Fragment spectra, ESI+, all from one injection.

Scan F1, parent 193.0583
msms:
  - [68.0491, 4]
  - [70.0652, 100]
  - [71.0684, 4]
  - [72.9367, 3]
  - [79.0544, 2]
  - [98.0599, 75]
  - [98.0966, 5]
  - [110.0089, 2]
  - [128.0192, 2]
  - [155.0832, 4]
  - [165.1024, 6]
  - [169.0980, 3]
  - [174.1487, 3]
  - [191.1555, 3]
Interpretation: Tentative composition C7H10N2NaO3+. This ion alone may not settle the call. Retention 4.5 min.
Fragment ions: 70.0652 C4H8N+ loss of C3H2NNaO3; 98.0599 C5H8NO+ loss of C2H2NNaO2

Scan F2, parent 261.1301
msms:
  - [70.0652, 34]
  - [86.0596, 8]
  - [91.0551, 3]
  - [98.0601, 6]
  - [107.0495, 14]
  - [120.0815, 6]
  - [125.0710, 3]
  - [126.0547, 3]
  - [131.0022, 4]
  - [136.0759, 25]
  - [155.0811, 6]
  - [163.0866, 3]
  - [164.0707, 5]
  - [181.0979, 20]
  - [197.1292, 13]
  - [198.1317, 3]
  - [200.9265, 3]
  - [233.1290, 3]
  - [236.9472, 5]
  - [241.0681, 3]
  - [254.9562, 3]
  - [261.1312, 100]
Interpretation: Low-mass fragments fit 107.0495 C7H7O+, 91.0551 C7H7+, 86.0596 C4H8NO+. Formula: undetermined. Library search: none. Retention 4.9 min.

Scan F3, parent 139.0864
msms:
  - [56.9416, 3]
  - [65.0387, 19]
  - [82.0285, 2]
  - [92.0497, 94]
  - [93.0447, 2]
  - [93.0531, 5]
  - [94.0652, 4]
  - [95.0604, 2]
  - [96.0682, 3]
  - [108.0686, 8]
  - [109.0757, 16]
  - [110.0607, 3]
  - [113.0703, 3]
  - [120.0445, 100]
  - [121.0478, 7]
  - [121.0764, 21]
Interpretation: C7H11N2O+; most likely C7H10N2O as [M+H]+. No structure assigned. Retention 5.1 min.
Candidates for C7H10N2O [M+H]+, with the chance of each: 2-(3-methylpyrazin-2-yl)ethanol, Cc1nccnc1CCO (8%); 2-(6-methylpyrazin-2-yl)ethanol, Cc1cncc(CCO)n1 (3%); not listed (89%)
Fragment ions: 65.0387 C5H5+ loss of C2H6N2O; 92.0497 C6H6N+ loss of CH5NO; 94.0652 C6H8N+ loss of CH3NO; 109.0757 C6H9N2+ loss of CH2O; 121.0764 C7H9N2+ loss of H2O

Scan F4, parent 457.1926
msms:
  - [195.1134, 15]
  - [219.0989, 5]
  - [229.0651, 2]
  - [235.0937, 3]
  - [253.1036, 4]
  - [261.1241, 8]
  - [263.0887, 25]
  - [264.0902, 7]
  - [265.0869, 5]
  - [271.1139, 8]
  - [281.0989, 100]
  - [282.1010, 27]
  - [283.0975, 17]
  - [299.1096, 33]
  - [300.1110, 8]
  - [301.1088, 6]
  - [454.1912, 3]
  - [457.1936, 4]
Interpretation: Tentative formulas, best first: C19H29N4O9+ (score 0.18, explains 95%). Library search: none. Retention 5.4 min.

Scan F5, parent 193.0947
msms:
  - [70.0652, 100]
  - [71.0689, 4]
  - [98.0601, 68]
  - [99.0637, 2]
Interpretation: C10H13N2O2+; most likely C10H12N2O2 as [M+H]+. No structure assigned. Retention 5.6 min.
Fragment ions: 70.0652 C4H8N+ loss of C6H5NO2; 98.0601 C5H8NO+ loss of C5H5NO

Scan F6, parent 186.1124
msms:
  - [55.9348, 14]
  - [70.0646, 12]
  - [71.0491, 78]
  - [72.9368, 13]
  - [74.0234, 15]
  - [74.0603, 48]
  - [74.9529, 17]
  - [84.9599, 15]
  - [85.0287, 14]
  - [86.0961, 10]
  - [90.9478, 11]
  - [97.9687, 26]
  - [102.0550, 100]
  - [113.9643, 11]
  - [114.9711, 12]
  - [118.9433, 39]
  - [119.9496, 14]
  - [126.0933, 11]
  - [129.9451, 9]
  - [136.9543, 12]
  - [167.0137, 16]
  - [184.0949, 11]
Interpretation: C9H16NO3+; most likely C9H15NO3 as [M+H]+. No structure assigned. Retention 6.1 min.
Fragment ions: 70.0646 C4H8N+ loss of C5H8O3; 71.0491 C4H7O+ loss of C5H9NO2; 74.0234 C2H4NO2+ loss of C7H12O; 74.0603 C3H8NO+ loss of C6H8O2; 85.0287 C4H5O2+ loss of C5H11NO; 86.0961 C5H12N+ loss of C4H4O3; 102.0550 C4H8NO2+ loss of C5H8O

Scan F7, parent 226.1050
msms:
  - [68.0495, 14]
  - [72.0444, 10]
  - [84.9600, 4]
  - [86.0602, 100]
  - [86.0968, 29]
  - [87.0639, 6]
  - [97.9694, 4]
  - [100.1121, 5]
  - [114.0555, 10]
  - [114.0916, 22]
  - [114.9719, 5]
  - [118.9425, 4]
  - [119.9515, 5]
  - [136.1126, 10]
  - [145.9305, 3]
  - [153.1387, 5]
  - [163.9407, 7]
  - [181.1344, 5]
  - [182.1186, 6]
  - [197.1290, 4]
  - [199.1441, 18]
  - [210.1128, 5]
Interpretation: C9H17NNaO4+; most likely C9H17NO4 as [M+Na]+. No structure assigned. Likely class: Carboxylic acids and derivatives. This ion alone may not settle the call. Retention 6.2 min.
Fragment ions: 68.0495 C4H6N+ loss of C5H11NaO4; 72.0444 C3H6NO+ loss of C6H11NaO3; 86.0602 C4H8NO+ loss of C5H9NaO3; 86.0968 C5H12N+ loss of C4H5NaO4; 100.1121 C6H14N+ loss of C3H3NaO4; 114.0555 C5H8NO2+ loss of C4H9NaO2; 114.0916 C6H12NO+ loss of C3H5NaO3

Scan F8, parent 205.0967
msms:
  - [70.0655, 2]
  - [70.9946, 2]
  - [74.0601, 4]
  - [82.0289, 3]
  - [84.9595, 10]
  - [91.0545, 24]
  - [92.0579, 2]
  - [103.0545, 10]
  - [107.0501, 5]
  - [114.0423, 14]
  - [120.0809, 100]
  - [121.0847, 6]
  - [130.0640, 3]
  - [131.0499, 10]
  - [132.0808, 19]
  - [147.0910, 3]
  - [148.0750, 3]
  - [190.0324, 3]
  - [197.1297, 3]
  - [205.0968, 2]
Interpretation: Tentatively O=C1CNC(=O)C(Cc2ccccc2)N1 or a related isomer (C11H12N2O2, [M+H]+). Likely class: Carboxylic acids and derivatives. Retention 6.3 min.
Candidates for C11H12N2O2 [M+H]+, with the chance of each: O=C1CNC(=O)C(Cc2ccccc2)N1 (54%); not listed (46%)
Fragment ions: 91.0545 C7H7+ loss of C4H6N2O2; 103.0545 C8H7+ loss of C3H6N2O2; 107.0501 C7H7O+ loss of C4H6N2O; 120.0809 C8H10N+ loss of C3H3NO2; 131.0499 C9H7O+ loss of C2H6N2O; 132.0808 C9H10N+ loss of C2H3NO2; 205.0968 C11H13N2O2+ precursor

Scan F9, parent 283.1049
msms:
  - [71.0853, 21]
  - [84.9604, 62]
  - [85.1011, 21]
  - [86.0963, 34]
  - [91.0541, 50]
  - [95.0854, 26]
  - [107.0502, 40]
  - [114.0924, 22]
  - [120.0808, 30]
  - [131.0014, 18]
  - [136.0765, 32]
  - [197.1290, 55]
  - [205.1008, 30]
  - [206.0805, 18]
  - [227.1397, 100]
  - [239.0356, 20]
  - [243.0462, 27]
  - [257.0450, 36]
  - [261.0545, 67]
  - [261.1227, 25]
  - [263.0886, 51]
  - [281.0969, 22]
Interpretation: Ion formula C14H16N2NaO3+; adduct and structure open. This ion alone may not settle the call. Much of the strong signal is not assigned to this ion. Retention 6.5 min.

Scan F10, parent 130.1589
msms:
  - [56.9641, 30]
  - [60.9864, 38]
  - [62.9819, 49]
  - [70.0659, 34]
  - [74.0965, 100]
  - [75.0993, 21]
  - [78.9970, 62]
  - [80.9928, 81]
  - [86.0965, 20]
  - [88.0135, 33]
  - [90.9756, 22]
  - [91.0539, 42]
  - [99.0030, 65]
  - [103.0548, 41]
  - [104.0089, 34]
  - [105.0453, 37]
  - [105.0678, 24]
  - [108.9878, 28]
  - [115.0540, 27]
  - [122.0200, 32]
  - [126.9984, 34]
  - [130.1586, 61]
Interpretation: Ion formula C8H20N+; adduct and structure open. Much of the strong signal is not assigned to this ion. Retention 6.5 min.

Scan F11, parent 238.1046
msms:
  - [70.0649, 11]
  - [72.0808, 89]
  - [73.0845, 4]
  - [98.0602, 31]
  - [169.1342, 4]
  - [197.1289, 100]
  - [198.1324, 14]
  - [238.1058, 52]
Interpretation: C10H17NNaO4+; most likely C10H17NO4 as [M+Na]+. No structure assigned. Likely class: Carboxylic acids and derivatives. This ion alone may not settle the call. Retention 6.6 min.
Fragment ions: 70.0649 C4H8N+ loss of C6H9NaO4; 72.0808 C4H10N+ loss of C6H7NaO4; 98.0602 C5H8NO+ loss of C5H9NaO3; 238.1058 C10H17NNaO4+ precursor

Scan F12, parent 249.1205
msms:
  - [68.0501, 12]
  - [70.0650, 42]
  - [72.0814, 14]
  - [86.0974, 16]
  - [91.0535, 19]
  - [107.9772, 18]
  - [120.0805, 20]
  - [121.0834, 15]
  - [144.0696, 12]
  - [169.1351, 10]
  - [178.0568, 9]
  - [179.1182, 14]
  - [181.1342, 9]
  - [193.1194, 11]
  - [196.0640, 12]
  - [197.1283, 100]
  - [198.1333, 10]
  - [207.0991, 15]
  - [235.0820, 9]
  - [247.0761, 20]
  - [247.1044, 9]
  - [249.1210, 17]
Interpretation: Tentatively cyclo(L-Leu-L-4-Hyp), CC(C)CC1NC(=O)C2CC(O)CN2C1=O or a related isomer (C11H18N2O3, [M+Na]+). Likely class: Carboxylic acids and derivatives. This ion alone may not settle the call. Retention 6.6 min.
Fragment ions: 68.0501 C4H6N+ loss of C7H12NNaO3; 70.0650 C4H8N+ loss of C7H10NNaO3; 72.0814 C4H10N+ loss of C7H8NNaO3; 86.0974 C5H12N+ loss of C6H6NNaO3; 91.0535 C7H7+ loss of C4H11N2NaO3; 120.0805 C8H10N+ loss of C3H8NNaO3; 179.1182 C10H15N2O+ loss of CH3NaO2; 181.1342 C10H17N2O+ loss of CHNaO2; 193.1194 C10H18NaO2+ loss of CN2O; 197.1283 C10H17N2O2+ loss of CHNaO; 207.0991 C10H16NaO3+ loss of CH2N2; 249.1210 C11H18N2NaO3+ precursor

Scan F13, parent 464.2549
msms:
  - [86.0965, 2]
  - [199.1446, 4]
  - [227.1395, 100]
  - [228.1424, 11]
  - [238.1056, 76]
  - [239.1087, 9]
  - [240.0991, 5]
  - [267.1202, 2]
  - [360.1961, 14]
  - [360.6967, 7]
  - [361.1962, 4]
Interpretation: Tentative formulas, best first: C22H39N3NaO4S+ (score 0.09, explains 90%). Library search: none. Retention 6.9 min.

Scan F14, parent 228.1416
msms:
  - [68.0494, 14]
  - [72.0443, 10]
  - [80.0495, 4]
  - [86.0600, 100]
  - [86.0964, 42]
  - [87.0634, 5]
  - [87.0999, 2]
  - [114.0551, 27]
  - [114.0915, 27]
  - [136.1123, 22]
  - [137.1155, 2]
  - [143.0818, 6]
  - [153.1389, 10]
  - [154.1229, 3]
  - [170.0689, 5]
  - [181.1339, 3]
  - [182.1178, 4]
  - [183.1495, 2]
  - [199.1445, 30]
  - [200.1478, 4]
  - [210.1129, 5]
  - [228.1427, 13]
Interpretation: Tentative formulas, best first: C12H22NOS+ (score 0.74, explains 57%). If right, neutral C12H21NOS, [M+H]+. If C12H22NOS+: main product ions: 136.1123 C9H14N+, 114.0915 C6H12NO+, 86.0964 C5H12N+, 86.0600 C4H8NO+, 72.0443 C3H6NO+, 68.0494 C4H6N+. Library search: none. Retention 6.9 min.

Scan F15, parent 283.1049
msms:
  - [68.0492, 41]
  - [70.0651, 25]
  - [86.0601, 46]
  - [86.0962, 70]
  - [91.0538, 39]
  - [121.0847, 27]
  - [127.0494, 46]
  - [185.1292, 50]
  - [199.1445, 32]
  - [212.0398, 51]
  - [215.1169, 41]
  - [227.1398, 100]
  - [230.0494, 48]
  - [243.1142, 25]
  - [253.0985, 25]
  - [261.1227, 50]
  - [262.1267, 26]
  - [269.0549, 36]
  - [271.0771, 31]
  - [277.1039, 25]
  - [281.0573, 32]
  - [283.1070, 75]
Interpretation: Ion formula C14H16N2NaO3+; adduct and structure open. This ion alone may not settle the call. Much of the strong signal is not assigned to this ion. Retention 7.1 min.

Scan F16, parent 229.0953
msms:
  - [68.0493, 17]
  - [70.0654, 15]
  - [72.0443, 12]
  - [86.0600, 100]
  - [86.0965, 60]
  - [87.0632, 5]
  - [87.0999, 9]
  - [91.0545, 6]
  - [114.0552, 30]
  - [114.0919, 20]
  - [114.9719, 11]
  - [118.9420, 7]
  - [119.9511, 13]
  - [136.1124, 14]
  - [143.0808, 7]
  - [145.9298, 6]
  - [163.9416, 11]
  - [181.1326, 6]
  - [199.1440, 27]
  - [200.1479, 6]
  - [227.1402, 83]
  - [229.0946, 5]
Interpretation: Low-mass fragments fit 136.1124 C9H14N+, 114.0919 C6H12NO+, 114.0552 C5H8NO2+, 91.0545 C7H7+, 86.0965 C5H12N+, 86.0600 C4H8NO+, 72.0443 C3H6NO+, 70.0654 C4H8N+, 68.0493 C4H6N+. Possible markers: 86.0965 (leucine or isoleucine immonium), 70.0654 (proline immonium). Formula: undetermined. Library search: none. Retention 7.2 min.

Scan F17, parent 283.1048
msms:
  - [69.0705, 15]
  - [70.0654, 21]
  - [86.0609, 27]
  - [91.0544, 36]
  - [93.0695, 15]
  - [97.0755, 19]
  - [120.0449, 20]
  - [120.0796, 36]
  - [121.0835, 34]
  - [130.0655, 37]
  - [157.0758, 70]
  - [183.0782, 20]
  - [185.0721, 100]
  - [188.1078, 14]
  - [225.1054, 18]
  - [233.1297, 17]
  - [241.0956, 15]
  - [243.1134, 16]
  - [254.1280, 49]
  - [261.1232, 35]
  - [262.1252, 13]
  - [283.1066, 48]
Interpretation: Tentative composition C14H16N2NaO3+. Retention 7.7 min.
Fragment ions: 69.0705 C5H9+; 70.0654 C4H8N+; 86.0609 C4H8NO+ loss of C10H8NNaO2; 91.0544 C7H7+ loss of C7H9N2NaO3; 93.0695 C7H9+ loss of C7H7N2NaO3; 97.0755 C5H9N2+ loss of C9H7NaO3; 120.0449 C7H6NO+ loss of C7H10NNaO2; 120.0796 C6H11NNa+ loss of C8H5NO3; 130.0655 C9H8N+ loss of C5H8NNaO3; 157.0758 C10H9N2+ loss of C4H7NaO3; 183.0782 C11H12NaO+ loss of C3H4N2O2; 185.0721 C11H9N2O+ loss of C3H7NaO2; 188.1078 C12H14NO+ loss of C2H2NNaO2; 241.0956 C12H14N2NaO2+ loss of C2H2O; 243.1134 C14H15N2O2+ loss of HNaO; 283.1066 C14H16N2NaO3+ precursor

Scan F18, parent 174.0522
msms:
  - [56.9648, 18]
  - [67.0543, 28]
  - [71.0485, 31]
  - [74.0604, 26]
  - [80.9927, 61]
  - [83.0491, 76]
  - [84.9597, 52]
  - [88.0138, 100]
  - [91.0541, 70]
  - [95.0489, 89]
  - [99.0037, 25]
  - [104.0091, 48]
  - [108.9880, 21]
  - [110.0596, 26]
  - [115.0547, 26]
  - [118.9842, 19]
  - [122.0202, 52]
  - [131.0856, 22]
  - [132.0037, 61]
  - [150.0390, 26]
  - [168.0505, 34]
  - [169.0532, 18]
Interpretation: Tentative composition C8H9NNaO2+. This ion alone may not settle the call. Much of the strong signal is not assigned to this ion. Retention 8.1 min.

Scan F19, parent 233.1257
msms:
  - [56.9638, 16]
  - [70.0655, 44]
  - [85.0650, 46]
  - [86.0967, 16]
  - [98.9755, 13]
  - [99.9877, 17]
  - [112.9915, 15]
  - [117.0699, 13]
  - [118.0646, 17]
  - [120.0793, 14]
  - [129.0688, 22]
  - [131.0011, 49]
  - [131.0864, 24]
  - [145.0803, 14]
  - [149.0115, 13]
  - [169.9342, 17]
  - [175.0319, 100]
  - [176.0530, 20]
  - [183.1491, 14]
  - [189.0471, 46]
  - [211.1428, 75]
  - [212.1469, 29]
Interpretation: Ion formula C11H18N2NaO2+; adduct and structure open. This ion alone may not settle the call. Much of the strong signal is not assigned to this ion. Retention 8.8 min.

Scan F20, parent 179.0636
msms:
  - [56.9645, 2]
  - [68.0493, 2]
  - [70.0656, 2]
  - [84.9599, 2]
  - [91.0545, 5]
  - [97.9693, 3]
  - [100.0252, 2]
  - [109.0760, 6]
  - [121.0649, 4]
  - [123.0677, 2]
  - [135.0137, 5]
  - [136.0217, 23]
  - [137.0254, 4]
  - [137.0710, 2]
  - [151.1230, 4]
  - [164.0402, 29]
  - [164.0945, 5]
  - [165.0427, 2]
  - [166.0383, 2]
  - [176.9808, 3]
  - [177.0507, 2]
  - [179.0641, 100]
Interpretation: Tentative composition C9H11N2S+. The call may need more than this one scan. Retention 9.2 min.
Candidates for C9H10N2S [M+H]+, with the chance of each: N,N-dimethyl-1,3-benzothiazol-2-amine, CN(C)c1nc2ccccc2s1 (47%); not listed (53%)
Fragment ions: 68.0493 C4H6N+ loss of C5H5NS; 70.0656 C4H8N+ loss of C5H3NS; 91.0545 C7H7+ loss of C2H4N2S; 109.0760 C6H9N2+ loss of C3H2S; 135.0137 C7H5NS+•; 136.0217 C7H6NS+ loss of C2H5N; 164.0402 C8H8N2S+•; 179.0641 C9H11N2S+ precursor

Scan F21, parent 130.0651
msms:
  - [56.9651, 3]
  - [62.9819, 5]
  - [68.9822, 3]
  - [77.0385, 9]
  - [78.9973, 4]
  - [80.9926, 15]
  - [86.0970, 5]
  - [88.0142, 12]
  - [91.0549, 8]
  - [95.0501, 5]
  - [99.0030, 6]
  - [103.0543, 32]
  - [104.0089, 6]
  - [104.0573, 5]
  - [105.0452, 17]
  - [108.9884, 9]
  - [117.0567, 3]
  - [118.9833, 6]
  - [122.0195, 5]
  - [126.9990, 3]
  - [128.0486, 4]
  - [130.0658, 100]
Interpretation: Ion formula C9H8N+; adduct and structure open. Possibly formed in the source. Retention 9.4 min.

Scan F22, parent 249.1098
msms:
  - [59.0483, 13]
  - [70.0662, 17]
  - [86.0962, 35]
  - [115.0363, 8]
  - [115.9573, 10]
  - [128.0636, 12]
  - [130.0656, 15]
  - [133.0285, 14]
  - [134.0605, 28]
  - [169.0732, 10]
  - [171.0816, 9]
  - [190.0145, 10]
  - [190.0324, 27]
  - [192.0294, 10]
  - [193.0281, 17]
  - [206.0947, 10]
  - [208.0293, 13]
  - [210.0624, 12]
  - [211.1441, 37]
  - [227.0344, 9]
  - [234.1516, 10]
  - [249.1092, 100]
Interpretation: Low-mass fragments fit 130.0656 C9H8N+, 86.0962 C5H12N+. Possible markers: 130.0656 (indole methylene), 86.0962 (leucine or isoleucine immonium). Formula: undetermined. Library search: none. Retention 9.5 min.

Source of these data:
Source: Pseudomonas aurantiaca
Instrument: maXis
Preparation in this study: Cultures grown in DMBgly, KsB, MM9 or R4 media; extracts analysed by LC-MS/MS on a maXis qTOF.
Sample metadata: medium: KsB; strain: PB-St2
Data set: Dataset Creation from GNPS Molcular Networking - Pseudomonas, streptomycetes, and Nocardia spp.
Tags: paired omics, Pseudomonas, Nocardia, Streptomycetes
